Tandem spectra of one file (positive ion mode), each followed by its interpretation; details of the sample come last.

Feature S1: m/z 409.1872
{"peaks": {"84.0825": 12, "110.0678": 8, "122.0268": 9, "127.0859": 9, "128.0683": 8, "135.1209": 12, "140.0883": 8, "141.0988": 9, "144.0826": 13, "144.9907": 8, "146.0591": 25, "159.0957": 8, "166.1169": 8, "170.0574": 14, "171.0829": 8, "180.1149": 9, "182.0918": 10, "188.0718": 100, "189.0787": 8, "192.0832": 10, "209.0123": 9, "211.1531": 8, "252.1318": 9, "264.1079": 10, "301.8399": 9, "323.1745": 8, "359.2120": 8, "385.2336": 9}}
No confident formula. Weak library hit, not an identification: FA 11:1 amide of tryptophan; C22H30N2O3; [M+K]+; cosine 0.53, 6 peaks. Retention 2.7 min.

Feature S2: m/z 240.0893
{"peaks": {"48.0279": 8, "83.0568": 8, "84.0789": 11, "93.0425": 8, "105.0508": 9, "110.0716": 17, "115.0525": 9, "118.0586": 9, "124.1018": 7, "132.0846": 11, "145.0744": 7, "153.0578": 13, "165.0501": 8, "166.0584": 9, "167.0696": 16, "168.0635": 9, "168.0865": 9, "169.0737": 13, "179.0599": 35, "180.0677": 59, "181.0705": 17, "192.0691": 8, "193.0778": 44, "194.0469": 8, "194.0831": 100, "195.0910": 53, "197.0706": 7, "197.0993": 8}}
Losses from the precursor: CH2O2 to 194.0831, C2H4O2 to 180.0677. No confident formula. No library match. Retention 3.0 min.

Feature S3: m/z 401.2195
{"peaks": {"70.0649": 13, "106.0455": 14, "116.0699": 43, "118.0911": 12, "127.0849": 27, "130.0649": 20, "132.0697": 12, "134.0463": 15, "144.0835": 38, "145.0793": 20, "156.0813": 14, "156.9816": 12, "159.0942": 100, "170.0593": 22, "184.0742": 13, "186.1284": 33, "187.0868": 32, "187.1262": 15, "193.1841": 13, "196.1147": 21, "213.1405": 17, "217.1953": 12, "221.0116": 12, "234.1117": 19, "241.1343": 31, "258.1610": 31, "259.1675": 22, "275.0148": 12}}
Best ion formula, uncertain: C21H29N4O4+. A better scan would help confirm this. Retention 3.5 min.

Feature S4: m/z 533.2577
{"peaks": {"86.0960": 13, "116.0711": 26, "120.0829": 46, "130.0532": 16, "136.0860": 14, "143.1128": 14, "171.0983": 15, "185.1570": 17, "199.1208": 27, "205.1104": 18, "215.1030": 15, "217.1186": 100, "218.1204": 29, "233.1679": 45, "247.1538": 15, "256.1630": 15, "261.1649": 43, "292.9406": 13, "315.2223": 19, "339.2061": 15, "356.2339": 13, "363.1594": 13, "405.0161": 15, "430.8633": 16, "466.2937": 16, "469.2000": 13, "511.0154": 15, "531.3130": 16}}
Small ions: 116.0711 C5H10NO2+, 86.0960 C5H12N+. No confident formula. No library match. Retention 3.8 min.

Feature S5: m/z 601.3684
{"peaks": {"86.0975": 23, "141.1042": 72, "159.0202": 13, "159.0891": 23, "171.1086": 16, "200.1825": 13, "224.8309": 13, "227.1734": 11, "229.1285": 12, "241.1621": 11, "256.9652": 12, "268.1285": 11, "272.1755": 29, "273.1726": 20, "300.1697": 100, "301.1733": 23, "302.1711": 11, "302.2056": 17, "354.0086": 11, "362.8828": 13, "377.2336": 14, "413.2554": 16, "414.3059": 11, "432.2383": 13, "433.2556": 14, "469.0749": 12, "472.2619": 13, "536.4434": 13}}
Best ion formula, uncertain: C31H49N6O6+. A better scan would help confirm this. Retention 4.5 min.

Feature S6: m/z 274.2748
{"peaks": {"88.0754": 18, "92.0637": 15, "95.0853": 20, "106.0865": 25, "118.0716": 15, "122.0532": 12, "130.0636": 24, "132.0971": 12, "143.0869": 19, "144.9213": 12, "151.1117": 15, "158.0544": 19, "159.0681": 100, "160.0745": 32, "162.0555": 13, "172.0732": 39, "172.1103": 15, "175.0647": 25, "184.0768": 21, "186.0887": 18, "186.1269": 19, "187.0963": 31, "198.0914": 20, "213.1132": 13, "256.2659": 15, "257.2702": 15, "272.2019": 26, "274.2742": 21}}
Best ion formula, uncertain: C16H36NO2+. Much of the strong signal is not assigned to this ion. Retention 5.6 min.

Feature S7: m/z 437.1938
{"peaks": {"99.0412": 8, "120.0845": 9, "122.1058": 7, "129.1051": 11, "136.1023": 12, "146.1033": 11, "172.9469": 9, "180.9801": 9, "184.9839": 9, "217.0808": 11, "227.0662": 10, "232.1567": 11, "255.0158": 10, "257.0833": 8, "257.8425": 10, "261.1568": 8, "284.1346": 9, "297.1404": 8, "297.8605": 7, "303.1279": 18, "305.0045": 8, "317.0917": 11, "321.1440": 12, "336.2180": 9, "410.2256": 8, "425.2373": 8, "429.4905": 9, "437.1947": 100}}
Best ion formula, uncertain: C24H30NaO6+. This ion alone may not settle the call. Retention 5.7 min.

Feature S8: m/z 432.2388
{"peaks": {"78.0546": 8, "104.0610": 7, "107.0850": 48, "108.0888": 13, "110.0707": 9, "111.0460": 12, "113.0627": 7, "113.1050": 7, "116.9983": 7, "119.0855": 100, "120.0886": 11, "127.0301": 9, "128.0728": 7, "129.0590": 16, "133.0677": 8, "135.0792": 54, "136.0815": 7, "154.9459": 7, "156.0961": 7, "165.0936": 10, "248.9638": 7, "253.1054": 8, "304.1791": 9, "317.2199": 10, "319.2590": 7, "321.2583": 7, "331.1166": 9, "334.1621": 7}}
Best ion formula, uncertain: C24H34NO6+. Retention 5.8 min.

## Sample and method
Species: Pseudomonas aeruginosa
MS platform: maXis
Study design: Pseudomonas aeruginosa strains were grown as cultures with or without bicarbonate, and the agar medium was sampled at positions through its depth and width (3D sectioning) for metabolomics. The design compares several strains (PAO1, PA14, and two cystic fibrosis isolates) with and without bicarbonate, along with medium controls.
Strain: PACF09
Treatment: no bicarbonate (control)
Dataset: Bicarbonate and Pseudomonas 3D
Tags: 3D Microbial culture
